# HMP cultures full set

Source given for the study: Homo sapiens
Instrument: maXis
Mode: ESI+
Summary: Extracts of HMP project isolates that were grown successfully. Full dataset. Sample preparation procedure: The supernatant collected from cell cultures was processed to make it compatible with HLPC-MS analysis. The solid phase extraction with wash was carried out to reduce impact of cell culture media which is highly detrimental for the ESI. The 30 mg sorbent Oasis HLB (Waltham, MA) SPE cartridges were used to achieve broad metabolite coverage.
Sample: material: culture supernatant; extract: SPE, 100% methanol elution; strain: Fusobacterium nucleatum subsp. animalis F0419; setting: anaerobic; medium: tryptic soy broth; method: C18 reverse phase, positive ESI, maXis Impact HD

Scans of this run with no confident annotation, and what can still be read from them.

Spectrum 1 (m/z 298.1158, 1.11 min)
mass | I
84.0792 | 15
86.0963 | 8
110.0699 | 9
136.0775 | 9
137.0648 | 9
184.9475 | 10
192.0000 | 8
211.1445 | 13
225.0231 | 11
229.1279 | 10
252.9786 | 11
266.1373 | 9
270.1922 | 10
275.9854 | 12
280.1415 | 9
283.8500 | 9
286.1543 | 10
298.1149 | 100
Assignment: The ion is C14H17N3NaO3+. This ion alone may not settle the call.

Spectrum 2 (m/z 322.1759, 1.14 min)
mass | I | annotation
120.0799 | 100 | C8H10N+
121.0840 | 7 | 
219.1484 | 70 | C13H19N2O+
220.1533 | 16 | 
223.1076 | 59 | C11H15N2O3+ (loss of C5H9NO)
224.1127 | 13 | 
247.1418 | 27 | C14H19N2O2+ (loss of C2H5NO2)
248.1507 | 4 | 
322.1740 | 4 | precursor
Assignment: [M+H]+ of C16H23N3O4; probably Val-Phe-Gly, CC(C)C(N)C(=O)NC(Cc1ccccc1)C(=O)NCC(=O)O or a near isomer. Likely class: Polypeptides. Confidence 0.79.
Candidates for C16H23N3O4 [M+H]+, with the chance of each: Val-Phe-Gly, CC(C)C(N)C(=O)NC(Cc1ccccc1)C(=O)NCC(=O)O: 79%; not listed: 21%

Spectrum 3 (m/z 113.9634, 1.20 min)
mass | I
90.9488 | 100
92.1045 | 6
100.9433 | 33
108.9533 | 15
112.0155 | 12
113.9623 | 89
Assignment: Likely iron adduct ion: FeC2H4NO+. Confidence 0.96.

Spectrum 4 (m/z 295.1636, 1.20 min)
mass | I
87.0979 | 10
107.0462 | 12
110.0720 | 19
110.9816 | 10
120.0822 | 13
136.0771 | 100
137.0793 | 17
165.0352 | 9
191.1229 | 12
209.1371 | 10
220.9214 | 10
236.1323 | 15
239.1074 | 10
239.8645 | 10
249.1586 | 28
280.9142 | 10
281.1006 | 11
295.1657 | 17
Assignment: Tentative composition C15H23N2O4+.

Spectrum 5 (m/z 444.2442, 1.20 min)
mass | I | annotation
84.0816 | 3 | 
86.0972 | 5 | C5H12N+
96.0774 | 3 | 
115.0362 | 3 | 
130.0486 | 9 | C5H8NO3+
147.0755 | 12 | C5H11N2O3+
173.1304 | 12 | 
185.1628 | 3 | 
201.9956 | 3 | 
225.0802 | 3 | 
227.0948 | 7 | 
244.1295 | 100 | C10H18N3O4+
245.1330 | 6 | 
282.8909 | 3 | 
344.0137 | 3 | 
370.9904 | 3 | 
407.4038 | 3 | 
442.2667 | 6 | 
Assignment: Likely formula C19H33N5O7 ([M+H]+, ion C19H34N5O7+). A better scan would help confirm this. Confidence 0.89.

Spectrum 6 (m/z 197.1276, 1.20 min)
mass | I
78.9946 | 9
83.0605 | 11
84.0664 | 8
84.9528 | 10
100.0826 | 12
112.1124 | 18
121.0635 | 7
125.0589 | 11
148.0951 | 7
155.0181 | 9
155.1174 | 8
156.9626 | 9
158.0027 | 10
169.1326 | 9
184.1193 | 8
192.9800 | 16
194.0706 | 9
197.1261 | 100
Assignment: Tentative composition C10H17N2O2+. A better scan would help confirm this.

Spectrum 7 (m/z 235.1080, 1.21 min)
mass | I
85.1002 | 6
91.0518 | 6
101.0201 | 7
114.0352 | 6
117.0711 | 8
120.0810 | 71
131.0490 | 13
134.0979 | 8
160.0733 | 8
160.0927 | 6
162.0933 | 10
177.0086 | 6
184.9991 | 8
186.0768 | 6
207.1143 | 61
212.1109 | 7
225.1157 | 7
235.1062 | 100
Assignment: Likely formula C12H14N2O3 ([M+H]+, ion C12H15N2O3+).

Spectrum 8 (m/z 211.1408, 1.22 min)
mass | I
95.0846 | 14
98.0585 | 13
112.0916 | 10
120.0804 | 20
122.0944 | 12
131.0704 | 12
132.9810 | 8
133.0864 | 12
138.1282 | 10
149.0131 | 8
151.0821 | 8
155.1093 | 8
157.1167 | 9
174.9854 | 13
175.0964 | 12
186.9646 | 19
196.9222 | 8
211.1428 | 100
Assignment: Low-mass fragments fit 138.1282 C9H16N+. No formula scored well. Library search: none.

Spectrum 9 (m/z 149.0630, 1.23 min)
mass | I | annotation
75.0269 | 7 | C3H7S+ (loss of C3H6O2)
78.9925 | 4 | 
86.0109 | 4 | 
88.0174 | 8 | 
97.0253 | 4 | 
101.0603 | 100 | C5H9O2+ (loss of CH4S)
102.0635 | 14 | 
117.0142 | 6 | 
119.0169 | 6 | C4H7O2S+ (loss of C2H6)
122.0167 | 4 | 
128.0190 | 4 | 
130.9615 | 5 | 
131.0527 | 5 | C6H11OS+ (loss of H2O)
132.0019 | 20 | 
132.9792 | 4 | 
133.0295 | 5 | 
138.0408 | 8 | 
149.0629 | 40 | precursor
Assignment: Likely formula C6H12O2S ([M+H]+, ion C6H13O2S+). Confidence 0.87.
Candidates for C6H12O2S [M+H]+, with the chance of each: CCOC(=O)CCSC: 28%; S-methyl 3-hydroxypentanethioate, CCC(O)CC(=O)SC: 8%; Methyl 3-(methylthio)butanoate, COC(=O)CC(C)SC: 8%; not listed: 56%

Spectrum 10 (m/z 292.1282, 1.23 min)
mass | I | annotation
91.0535 | 15 | C7H7+
115.0497 | 24 | C4H7N2O2+
118.0689 | 19 | 
120.0795 | 22 | C8H10N+
122.0974 | 17 | 
136.0751 | 20 | C8H10NO+
146.0595 | 30 | C9H8NO+
168.0983 | 18 | 
185.1169 | 18 | 
188.0703 | 100 | C11H10NO2+
189.0703 | 28 | 
192.1246 | 15 | C11H16N2O+•
205.0968 | 100 | C11H13N2O2+ (loss of C3H5NO2)
206.0775 | 17 | 
206.0990 | 18 | 
233.1175 | 15 | 
246.1163 | 27 | 
247.1191 | 14 | 
Assignment: Likely formula C14H17N3O4 ([M+H]+, ion C14H18N3O4+). Likely class: Carboxylic acids and derivatives. Confidence 0.75.
Candidates for C14H17N3O4 [M+H]+, with the chance of each: NC(CO)C(=O)NC(Cc1c[nH]c2ccccc12)C(=O)O: 38%; not listed: 62%

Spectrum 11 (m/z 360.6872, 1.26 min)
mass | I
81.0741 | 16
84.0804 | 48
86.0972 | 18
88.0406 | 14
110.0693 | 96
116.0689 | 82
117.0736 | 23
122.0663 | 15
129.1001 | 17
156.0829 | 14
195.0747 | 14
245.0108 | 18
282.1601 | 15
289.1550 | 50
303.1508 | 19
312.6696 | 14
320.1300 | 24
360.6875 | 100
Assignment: Low-mass fragments fit 86.0972 C5H12N+, 84.0804 C5H10N+. No formula scored well. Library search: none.

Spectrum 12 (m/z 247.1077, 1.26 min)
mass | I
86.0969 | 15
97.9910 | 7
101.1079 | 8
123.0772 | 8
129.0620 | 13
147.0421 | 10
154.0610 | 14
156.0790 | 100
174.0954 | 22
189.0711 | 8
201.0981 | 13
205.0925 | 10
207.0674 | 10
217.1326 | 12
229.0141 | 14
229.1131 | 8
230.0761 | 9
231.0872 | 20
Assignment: The ion is C13H15N2O3+.

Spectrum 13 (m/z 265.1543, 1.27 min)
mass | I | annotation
86.0957 | 9 | C5H12N+
101.0593 | 3 | 
118.0880 | 5 | 
120.0804 | 100 | C8H10N+
121.0832 | 12 | 
133.0993 | 2 | 
136.0738 | 2 | 
156.0803 | 2 | 
157.1351 | 6 | 
219.1507 | 2 | 
244.1779 | 3 | 
265.1542 | 10 | precursor
Assignment: Likely formula C14H20N2O3 ([M+H]+, ion C14H21N2O3+). A better scan would help confirm this. Confidence 0.88.
Candidates for C14H20N2O3 [M+H]+, with the chance of each: Phenylalanylvaline, CC(C)C(NC(=O)C(N)Cc1ccccc1)C(=O)O: 13%; not listed: 87%

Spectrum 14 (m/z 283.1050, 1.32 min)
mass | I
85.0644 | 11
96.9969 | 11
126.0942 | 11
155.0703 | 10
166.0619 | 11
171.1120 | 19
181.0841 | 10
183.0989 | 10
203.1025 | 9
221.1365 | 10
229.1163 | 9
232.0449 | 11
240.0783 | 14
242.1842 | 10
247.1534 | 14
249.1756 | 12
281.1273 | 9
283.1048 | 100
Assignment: The ion is C14H16N2NaO3+. This ion alone may not settle the call.

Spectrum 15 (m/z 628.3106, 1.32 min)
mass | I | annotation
104.0346 | 2 | C3H6NO3+
104.0538 | 9 | C4H10NS+
106.0471 | 3 | 
129.0995 | 9 | 
130.0857 | 4 | C6H12NO2+
147.1131 | 8 | C6H15N2O2+
148.1132 | 3 | 
155.0795 | 3 | C5H9N5O+•
225.0519 | 3 | 
226.1527 | 3 | 
244.1664 | 22 | 
245.1725 | 5 | 
286.1120 | 2 | 
314.1161 | 6 | 
315.2003 | 4 | 
372.0954 | 3 | C13H18N5O6S+
385.1426 | 3 | 
628.3116 | 100 | precursor
Assignment: Likely formula C27H45N7O8S ([M+H]+, ion C27H46N7O8S+). A better scan would help confirm this. Confidence 0.90.
Candidates for C27H45N7O8S [M+H]+, with the chance of each: CSCCC(NC(=O)C(C)NC(=O)C1CCC(=O)N1)C(=O)NC(C)C(=O)N1CCCC1C(=O)NC(CCCCN)C(=O)O (in silico): 18%; not listed: 82%

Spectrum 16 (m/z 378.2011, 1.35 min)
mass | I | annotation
91.0527 | 16 | 
116.0705 | 80 | C5H10NO2+
119.0527 | 14 | 
120.0724 | 13 | 
136.0747 | 99 | C8H10NO+
140.9921 | 13 | C4HN2O4+
155.0947 | 12 | 
188.1047 | 12 | 
232.9377 | 12 | 
235.1466 | 100 | C18H19+
258.1224 | 12 | C14H16N3O2+
263.1382 | 51 | C14H19N2O3+
264.1429 | 17 | 
279.1331 | 20 | C14H19N2O4+ (loss of C5H9NO)
287.0941 | 13 | 
319.1121 | 17 | 
330.0925 | 12 | 
370.1543 | 12 | 
Assignment: Tentative composition C19H28N3O5+. Confidence 0.58.
Candidates for C19H27N3O5 [M+H]+, with the chance of each: Val-Tyr-Pro, CC(C)C(N)C(=O)NC(Cc1ccc(O)cc1)C(=O)N1CCCC1C(=O)O: 21%; Tyr-Val-Pro, CC(C)C(NC(=O)C(N)Cc1ccc(O)cc1)C(=O)N1CCCC1C(=O)O: 12%; not listed: 67%

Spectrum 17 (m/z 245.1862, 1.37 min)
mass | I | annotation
86.0963 | 100 | C5H12N+
87.0982 | 5 | 
130.0512 | 3 | 
132.1005 | 10 | C6H14NO2+
199.1794 | 3 | 
245.1851 | 14 | precursor
Assignment: [M+H]+ of C12H24N2O3; probably H-Ile-Leu-OH, CCC(C)C(N)C(=O)NC(CC(C)C)C(=O)O or a near isomer. Likely class: Carboxylic acids and derivatives. Confidence 0.79.
Candidates for C12H24N2O3 [M+H]+, with the chance of each: Leucylleucine, CC(C)CC(N)C(=O)NC(CC(C)C)C(=O)O: 30%; H-Leu-Ile-OH, CCC(C)C(NC(=O)C(N)CC(C)C)C(=O)O: 8%; H-Ile-Leu-OH, CCC(C)C(N)C(=O)NC(CC(C)C)C(=O)O: 6%; Isoleucylisoleucine, CCC(C)C(N)C(=O)NC(C(=O)O)C(C)CC: 4%; not listed: 52%

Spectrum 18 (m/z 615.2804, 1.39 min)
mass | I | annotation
84.0799 | 14 | C5H10N+
129.1004 | 23 | 
133.0342 | 6 | 
195.1098 | 11 | 
247.1121 | 55 | 
248.1151 | 9 | 
249.1122 | 7 | 
268.1298 | 7 | 
286.1375 | 9 | 
289.0688 | 7 | 
291.1333 | 6 | 
350.1263 | 7 | 
351.1733 | 8 | 
353.0205 | 21 | C14H11NO8S+•
369.1766 | 6 | 
466.2214 | 6 | 
506.6721 | 7 | 
615.2791 | 100 | precursor
Assignment: Likely formula C26H42N6O9S ([M+H]+, ion C26H43N6O9S+). A better scan would help confirm this. Confidence 0.75.

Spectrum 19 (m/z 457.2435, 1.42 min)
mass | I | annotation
84.0774 | 5 | 
107.0495 | 9 | C7H7O+
129.1016 | 7 | C6H13N2O+
136.0750 | 26 | C8H10NO+
154.0700 | 5 | C4H12NO5+
155.0813 | 6 | C7H11N2O2+
169.1326 | 3 | 
197.1285 | 46 | C10H17N2O2+
198.1359 | 5 | 
210.1558 | 4 | 
217.1168 | 4 | C9H17N2O4+
233.1198 | 3 | 
244.1271 | 3 | 
261.1238 | 100 | C14H17N2O3+
262.1239 | 12 | C18H16NO+
280.1000 | 10 | 
341.2556 | 15 | C22H33N2O+
360.6904 | 5 | 
Assignment: [M+H]+ of C24H32N4O5; a weak lead is Mabetailiamide, CC(C)C1NC(=O)C2CCCN2C(=O)C(Cc2ccc(O)cc2)NC(=O)C2CCCN2C1=O or something close to it. Confidence 0.56.
Candidates for C24H32N4O5 [M+H]+, with the chance of each: Mabetailiamide, CC(C)C1NC(=O)C2CCCN2C(=O)C(Cc2ccc(O)cc2)NC(=O)C2CCCN2C1=O: 56%; not listed: 44%

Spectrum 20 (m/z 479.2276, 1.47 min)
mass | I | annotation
84.9599 | 4 | 
145.0844 | 3 | 
156.0691 | 4 | 
197.1336 | 5 | 
208.1196 | 4 | 
217.0937 | 3 | 
235.1200 | 4 | 
253.0808 | 5 | C11H13N2O5+
253.1300 | 16 | 
271.0974 | 5 | C16H15O4+
280.0977 | 8 | C17H14NO3+
283.1055 | 100 | 
284.1103 | 9 | 
299.0924 | 18 | C17H15O5+
303.0816 | 3 | 
317.1013 | 30 | C16H14N4NaO2+
321.1018 | 3 | 
474.2403 | 3 | 
Assignment: [M+Na]+ of C24H32N4O5; a weak lead is Mabetailiamide, CC(C)C1NC(=O)C2CCCN2C(=O)C(Cc2ccc(O)cc2)NC(=O)C2CCCN2C1=O or something close to it. This ion alone may not settle the call. Confidence 0.53.

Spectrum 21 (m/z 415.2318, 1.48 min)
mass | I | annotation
129.1017 | 3 | 
147.0697 | 4 | 
155.0809 | 4 | C7H11N2O2+
197.1273 | 17 | C10H17N2O2+
211.0922 | 3 | 
213.1230 | 7 | 
214.1298 | 7 | C11H17N3Na+
215.1268 | 8 | 
219.0693 | 4 | 
219.1107 | 100 | 
220.1127 | 14 | 
237.1187 | 14 | C10H18N2NaO3+
241.1585 | 3 | 
255.0960 | 4 | 
256.1430 | 5 | 
316.1916 | 4 | 
399.0847 | 4 | 
412.7307 | 4 | 
Assignment: Tentative composition C20H32N4NaO4+. This ion alone may not settle the call. Confidence 0.84.

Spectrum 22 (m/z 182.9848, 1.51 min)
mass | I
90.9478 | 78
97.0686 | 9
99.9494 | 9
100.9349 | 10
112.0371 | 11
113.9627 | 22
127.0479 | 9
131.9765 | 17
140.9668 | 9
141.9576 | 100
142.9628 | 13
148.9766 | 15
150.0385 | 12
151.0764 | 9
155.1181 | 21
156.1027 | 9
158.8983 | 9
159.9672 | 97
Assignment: Reads as inorganic or metal-containing ion. A better scan would help confirm this. Confidence 0.78.

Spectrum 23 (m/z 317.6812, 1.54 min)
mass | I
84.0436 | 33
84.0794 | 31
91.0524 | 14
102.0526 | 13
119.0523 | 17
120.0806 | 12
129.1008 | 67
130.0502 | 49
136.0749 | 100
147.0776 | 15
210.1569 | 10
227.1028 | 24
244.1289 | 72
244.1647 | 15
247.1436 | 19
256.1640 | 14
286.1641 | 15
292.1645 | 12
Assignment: Low-mass fragments fit 84.0794 C5H10N+, 84.0436 C4H6NO+. No formula scored well. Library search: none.

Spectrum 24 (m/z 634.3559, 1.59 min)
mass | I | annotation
91.0382 | 6 | C3H7O3+
129.1015 | 36 | C6H13N2O+
130.0480 | 7 | 
130.0901 | 5 | 
136.0732 | 12 | 
147.0764 | 15 | C5H11N2O3+
210.1618 | 6 | 
237.1160 | 6 | 
244.1287 | 86 | 
245.1283 | 14 | C14H17N2O2+
254.1496 | 6 | C12H20N3O3+
284.9177 | 6 | 
292.1701 | 13 | 
343.1958 | 18 | C15H27N4O5+
391.2357 | 19 | 
392.2440 | 6 | 
425.0126 | 6 | 
634.3583 | 100 | 
Assignment: Likely formula C30H47N7O8 ([M+H]+, ion C30H48N7O8+). Likely class: Carboxylic acids and derivatives. A better scan would help confirm this. Confidence 0.93.
Candidates for C30H47N7O8 [M+H]+, with the chance of each: CC(C)C(NC(=O)C(CCCCN)NC(=O)C(N)Cc1ccc(O)cc1)C(=O)N1CCCC1C(=O)NC(CCC(N)=O)C(=O)O (in silico): 19%; CC(C)C(NC(=O)C(Cc1ccc(O)cc1)NC(=O)C(N)CCCCN)C(=O)N1CCCC1C(=O)NC(CCC(N)=O)C(=O)O (in silico): 3%; not listed: 78%

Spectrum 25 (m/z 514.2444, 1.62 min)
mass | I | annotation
137.0744 | 7 | C4H13N2OS+
153.1017 | 6 | C8H13N2O+
154.0784 | 6 | C12H10+•
167.0798 | 34 | 
192.9912 | 6 | 
196.9777 | 6 | 
230.0900 | 8 | 
255.1587 | 8 | 
287.1801 | 6 | 
292.9124 | 6 | 
304.3438 | 6 | 
363.6665 | 7 | 
364.0993 | 7 | 
364.2261 | 7 | 
372.1973 | 6 | 
402.0228 | 7 | 
410.1824 | 6 | 
514.2473 | 100 | precursor
Assignment: Likely formula C21H35N7O6S ([M+H]+, ion C21H36N7O6S+). A better scan would help confirm this. Confidence 0.73.
